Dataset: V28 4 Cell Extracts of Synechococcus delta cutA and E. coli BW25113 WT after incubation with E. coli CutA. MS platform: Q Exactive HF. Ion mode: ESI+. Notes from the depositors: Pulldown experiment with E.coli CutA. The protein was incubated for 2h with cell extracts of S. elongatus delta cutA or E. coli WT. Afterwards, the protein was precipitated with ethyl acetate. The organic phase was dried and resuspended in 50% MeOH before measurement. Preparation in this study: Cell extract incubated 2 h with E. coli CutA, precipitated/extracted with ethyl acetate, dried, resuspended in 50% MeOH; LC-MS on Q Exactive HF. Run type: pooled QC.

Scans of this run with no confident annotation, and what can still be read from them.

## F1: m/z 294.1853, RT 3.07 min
58.0658 100.0% [C3H8N+]; 276.1743 54.6%; 84.0813 42.7% [C5H10N+]; 249.1269 12.7%; 294.1840 12.7% [C20H24NO+ precursor]; 231.1178 10.6% [C18H15+ loss of C2H9NO]; 224.8915 8.9%; 107.0492 6.6% [C7H7O+]; 74.0971 6.2% [C4H12N+]; 291.6908 5.7%; 207.0789 5.7%; 235.2641 4.4%
Annotation: Tentatively E-10-Hydroxyamitriptyline, CN(C)CCC=C1c2ccccc2CC(O)c2ccccc21 (C20H23NO, [M+H]+). (p = 0.68).
Possible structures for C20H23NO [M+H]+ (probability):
E-10-Hydroxyamitriptyline, CN(C)CCC=C1c2ccccc2CC(O)c2ccccc21, p=0.68
CN(C)CCCC1(O)c2ccccc2C=Cc2ccccc21, p=0.07
not listed, p=0.25

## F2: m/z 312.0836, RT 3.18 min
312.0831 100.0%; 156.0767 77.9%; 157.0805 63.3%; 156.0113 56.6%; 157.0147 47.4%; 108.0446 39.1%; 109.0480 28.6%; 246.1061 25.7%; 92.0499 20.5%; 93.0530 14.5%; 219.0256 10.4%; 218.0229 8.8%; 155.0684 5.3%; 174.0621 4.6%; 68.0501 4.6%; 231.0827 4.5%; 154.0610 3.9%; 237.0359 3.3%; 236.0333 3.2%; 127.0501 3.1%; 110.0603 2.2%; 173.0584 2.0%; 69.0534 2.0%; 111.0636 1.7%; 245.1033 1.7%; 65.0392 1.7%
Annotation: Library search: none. No confident formula. Fragments with one fitting formula: 156.0767 C6H10N3O2+, 154.0610 C6H8N3O2+, 108.0446 C6H6NO+, 92.0499 C6H6N+, 68.0501 C4H6N+.

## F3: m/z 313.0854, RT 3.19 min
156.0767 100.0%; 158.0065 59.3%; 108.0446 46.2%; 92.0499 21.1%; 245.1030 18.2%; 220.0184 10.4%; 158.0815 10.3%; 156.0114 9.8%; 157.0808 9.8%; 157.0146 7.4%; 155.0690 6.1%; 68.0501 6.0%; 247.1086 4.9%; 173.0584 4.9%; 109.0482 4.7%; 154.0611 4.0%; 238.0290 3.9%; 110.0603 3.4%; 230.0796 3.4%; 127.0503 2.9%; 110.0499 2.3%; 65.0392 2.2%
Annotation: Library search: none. No confident formula. Fragments with one fitting formula: 158.0815 C7H12NO3+, 108.0446 C6H6NO+, 92.0499 C6H6N+, 68.0501 C4H6N+.

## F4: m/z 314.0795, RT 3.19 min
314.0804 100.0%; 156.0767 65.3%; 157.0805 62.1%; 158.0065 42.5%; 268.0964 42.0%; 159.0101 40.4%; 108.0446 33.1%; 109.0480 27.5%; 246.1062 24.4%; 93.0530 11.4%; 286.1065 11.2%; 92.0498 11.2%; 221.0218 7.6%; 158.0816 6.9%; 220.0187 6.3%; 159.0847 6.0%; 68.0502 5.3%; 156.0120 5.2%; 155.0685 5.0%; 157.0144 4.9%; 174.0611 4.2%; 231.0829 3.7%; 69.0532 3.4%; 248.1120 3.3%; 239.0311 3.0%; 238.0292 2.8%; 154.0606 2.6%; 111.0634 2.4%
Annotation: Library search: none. No confident formula. Fragments with one fitting formula: 156.0767 C6H10N3O2+, 108.0446 C6H6NO+, 92.0498 C6H6N+.

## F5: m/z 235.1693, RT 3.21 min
235.1690 100.0% [C15H23O2+ precursor]; 57.0705 40.6% [C4H9+]; 179.1063 34.0% [C11H15O2+ loss of C4H8]; 220.2704 7.9%; 83.0865 5.9% [C6H11+]; 189.1646 5.5% [C14H21+ loss of CH2O2]
Annotation: C15H23O2+; most likely C15H22O2 as [M+H]+. No structure assigned. (p = 0.89).
Possible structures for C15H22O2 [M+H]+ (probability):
3,5-Ditert-butyl-4-hydroxybenzaldehyde, CC(C)(C)c1cc(C=O)cc(C(C)(C)C)c1O, p=0.41
3,5-Di-tert-butylsalicylaldehyde, CC(C)(C)c1cc(C=O)c(O)c(C(C)(C)C)c1, p=0.07
not listed, p=0.52

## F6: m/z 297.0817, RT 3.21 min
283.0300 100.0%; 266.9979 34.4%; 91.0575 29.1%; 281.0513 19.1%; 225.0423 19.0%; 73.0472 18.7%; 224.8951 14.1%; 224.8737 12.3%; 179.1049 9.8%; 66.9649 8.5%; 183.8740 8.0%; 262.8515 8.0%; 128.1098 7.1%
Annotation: Reads as iron adduct ion (FeC10H25O4S+). (p = 0.68)

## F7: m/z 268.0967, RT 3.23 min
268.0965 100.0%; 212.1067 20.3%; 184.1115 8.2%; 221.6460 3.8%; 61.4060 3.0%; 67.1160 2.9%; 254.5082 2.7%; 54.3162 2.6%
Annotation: The ion is C16H14NO3+.

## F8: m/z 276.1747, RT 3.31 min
276.1746 100.0% [C20H22N+ precursor]; 231.1167 61.7% [C18H15+ loss of C2H7N]; 216.0933 58.9% [C17H12+•]; 58.0658 48.2% [C3H8N+ dimethyliminium]; 84.0812 33.6% [C5H10N+]; 205.1006 25.7%; 191.0855 22.3% [C15H11+ loss of C5H11N]; 215.0857 16.3%; 203.0851 8.5% [C16H11+ loss of C4H11N]; 115.0547 7.7% [C9H7+]; 229.1018 7.4%; 153.0697 6.5% [C12H9+]; 205.0815 5.8%; 224.8892 5.3%; 262.1598 3.8% [C19H20N+ loss of CH2]; 66.0228 3.5%; 107.8833 3.5%
Annotation: Likely cyclobenzaprine, CN(C)CCC=C1c2ccccc2C=Cc2ccccc21 (C20H21N, [M+H]+). Likely class: Dibenzocycloheptenes. (p = 0.76).
Possible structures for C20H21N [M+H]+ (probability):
cyclobenzaprine, CN(C)CCC=C1c2ccccc2C=Cc2ccccc21, p=0.76
not listed, p=0.24

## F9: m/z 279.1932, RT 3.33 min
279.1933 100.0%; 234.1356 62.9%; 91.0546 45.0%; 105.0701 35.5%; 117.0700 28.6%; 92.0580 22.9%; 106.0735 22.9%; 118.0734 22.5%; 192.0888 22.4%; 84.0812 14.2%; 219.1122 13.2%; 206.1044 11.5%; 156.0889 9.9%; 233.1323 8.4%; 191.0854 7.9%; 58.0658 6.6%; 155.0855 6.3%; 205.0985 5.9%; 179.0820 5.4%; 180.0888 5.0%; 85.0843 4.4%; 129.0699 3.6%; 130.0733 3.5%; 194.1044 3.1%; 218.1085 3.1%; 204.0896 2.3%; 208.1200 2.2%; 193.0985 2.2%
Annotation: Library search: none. No confident formula. Mass differences fit C2H7N to 234.1356. Fragments with one fitting formula: 84.0812 C5H10N+.

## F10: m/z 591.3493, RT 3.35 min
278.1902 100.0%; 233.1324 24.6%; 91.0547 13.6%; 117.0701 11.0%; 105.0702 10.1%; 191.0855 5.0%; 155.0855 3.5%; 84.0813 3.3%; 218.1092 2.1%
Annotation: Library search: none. Candidate ion formulas, none certain: C28H51N2O11+, score 0.14. Fragments with one fitting formula: 117.0701 C9H9+, 105.0702 C8H9+, 91.0547 C7H7+.

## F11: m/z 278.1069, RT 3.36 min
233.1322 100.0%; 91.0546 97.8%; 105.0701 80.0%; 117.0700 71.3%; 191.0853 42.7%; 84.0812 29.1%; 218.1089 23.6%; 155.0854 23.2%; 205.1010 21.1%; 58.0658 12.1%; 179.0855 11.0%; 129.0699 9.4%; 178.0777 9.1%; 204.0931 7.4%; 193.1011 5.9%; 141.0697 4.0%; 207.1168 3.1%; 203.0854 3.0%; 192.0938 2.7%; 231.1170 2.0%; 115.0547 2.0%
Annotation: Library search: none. No confident formula. Fragments with one fitting formula: 155.0854 C12H11+, 129.0699 C10H9+, 117.0700 C9H9+, 105.0701 C8H9+, 91.0546 C7H7+, 84.0812 C5H10N+.

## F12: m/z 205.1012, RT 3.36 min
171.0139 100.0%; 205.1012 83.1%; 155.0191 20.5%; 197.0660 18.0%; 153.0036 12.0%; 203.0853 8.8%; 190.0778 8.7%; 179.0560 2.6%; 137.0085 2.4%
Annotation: The ion is C16H13+. May be an in-source fragment. Some main peaks are unassigned, so the spectrum may be mixed.

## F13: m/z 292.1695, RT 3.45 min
58.0658 100.0% [C3H8N+]; 247.1117 73.0% [C18H15O+ loss of C2H7N]; 219.1162 14.8%; 292.1693 13.8% [C20H22NO+ precursor]; 74.0970 4.9% [C4H12N+]; 224.8715 4.1%; 147.0072 3.3%; 272.2977 3.1%; 273.8145 2.7%
Annotation: Tentatively Cotriptyline, CN(C)CC(=O)C=C1c2ccccc2CCc2ccccc21 (C20H21NO, [M+H]+). Likely class: Dibenzocycloheptenes. (p = 0.52).
Possible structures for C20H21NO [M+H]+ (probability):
Cotriptyline, CN(C)CC(=O)C=C1c2ccccc2CCc2ccccc21, p=0.52
2-(2,5-diphenylfuran-3-yl)-N,N-dimethylethanamine, CN(C)CCc1cc(-c2ccccc2)oc1-c1ccccc1, p=0.24
not listed, p=0.24

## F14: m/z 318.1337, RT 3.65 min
290.1020 100.0% [C15H16NO5+ loss of C2H4]; 272.0915 74.5% [C15H14NO4+ loss of C2H6O]; 200.1070 18.6% [C13H14NO+]; 228.1022 13.0% [C14H14NO2+ loss of C3H6O3]; 244.0968 7.0% [C14H14NO3+ loss of C3H6O2]; 318.1335 5.6% [C17H20NO5+ precursor]; 272.0583 3.8%; 172.1127 3.5%; 224.8779 3.0%; 224.8561 2.9%; 216.1029 2.8%; 154.9363 2.6%; 214.1595 2.4%; 103.8682 2.3%
Annotation: C17H20NO5+; most likely C17H19NO5 as [M+H]+. No structure assigned. (p = 0.85)

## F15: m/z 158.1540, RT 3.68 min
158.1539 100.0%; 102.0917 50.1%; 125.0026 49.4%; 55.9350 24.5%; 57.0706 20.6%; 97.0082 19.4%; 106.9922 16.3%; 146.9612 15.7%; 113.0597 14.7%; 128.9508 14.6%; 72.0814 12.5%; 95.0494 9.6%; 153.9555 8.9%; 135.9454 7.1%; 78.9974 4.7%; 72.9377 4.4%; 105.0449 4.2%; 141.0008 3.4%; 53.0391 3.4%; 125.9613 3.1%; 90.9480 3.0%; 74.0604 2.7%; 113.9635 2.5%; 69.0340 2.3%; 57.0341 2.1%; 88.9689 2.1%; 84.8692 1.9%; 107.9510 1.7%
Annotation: C9H20NO+; most likely C9H19NO as [M+H]+. No structure assigned.

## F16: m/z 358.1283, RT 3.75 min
330.0969 100.0%; 312.0865 100.0% [C17H14NO5+ loss of C2H6O]; 266.0811 66.5% [C16H12NO3+ loss of C3H8O3]; 284.0916 32.7% [C16H14NO4+ loss of C3H6O2]; 219.8852 15.3%; 240.1008 8.5%; 210.0909 5.6% [C14H12NO+]; 74.0970 5.3% [C4H12N+]; 66.0912 3.7%; 212.0699 3.3%; 131.8574 3.2%; 67.9562 3.1%
Annotation: C19H20NO6+; most likely C19H19NO6 as [M+H]+. No structure assigned. (p = 0.86).
Possible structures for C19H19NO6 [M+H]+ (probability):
CCOC(=O)c1cn2c(cc1=O)-c1cc3c(cc1CC2)OCC(O)CO3, p=0.10
not listed, p=0.90

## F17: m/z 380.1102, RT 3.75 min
312.1230 100.0% [C18H18NO4+ loss of CHNaO2]; 334.1051 61.8% [C18H17NNaO4+ loss of CH2O2]; 221.0435 11.8% [C9H10NaO5+]; 284.0906 9.9% [C14H15NNaO4+ loss of C5H4O2]; 240.1019 7.0% [C15H14NO2+]; 74.0968 5.1% [C4H12N+]; 75.9411 3.8%; 101.9726 3.2%; 105.1042 3.2%
Annotation: C19H19NNaO6+; most likely C19H19NO6 as [M+Na]+. No structure assigned. This ion alone may not settle the call. (p = 0.82)

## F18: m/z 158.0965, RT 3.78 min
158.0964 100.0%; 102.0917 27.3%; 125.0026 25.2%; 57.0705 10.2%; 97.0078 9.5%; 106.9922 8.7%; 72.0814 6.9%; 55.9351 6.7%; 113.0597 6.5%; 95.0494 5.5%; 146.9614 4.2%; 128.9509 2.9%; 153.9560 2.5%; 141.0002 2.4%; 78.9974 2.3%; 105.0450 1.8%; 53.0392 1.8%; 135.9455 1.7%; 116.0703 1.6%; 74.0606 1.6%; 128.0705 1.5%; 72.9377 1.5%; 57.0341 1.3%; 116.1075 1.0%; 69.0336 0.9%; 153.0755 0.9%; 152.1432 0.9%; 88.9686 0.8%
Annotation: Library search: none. No confident formula. Fragments with one fitting formula: 53.0392 C4H5+.

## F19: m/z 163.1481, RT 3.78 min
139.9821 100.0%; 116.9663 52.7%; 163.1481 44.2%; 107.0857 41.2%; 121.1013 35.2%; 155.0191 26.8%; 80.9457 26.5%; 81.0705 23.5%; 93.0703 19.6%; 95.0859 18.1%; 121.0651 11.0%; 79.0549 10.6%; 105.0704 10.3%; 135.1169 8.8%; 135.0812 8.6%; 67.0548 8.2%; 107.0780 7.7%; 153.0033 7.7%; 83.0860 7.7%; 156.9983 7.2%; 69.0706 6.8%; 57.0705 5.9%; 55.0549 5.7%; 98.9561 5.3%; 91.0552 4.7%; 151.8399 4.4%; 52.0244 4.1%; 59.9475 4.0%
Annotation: The ion is C12H19+.
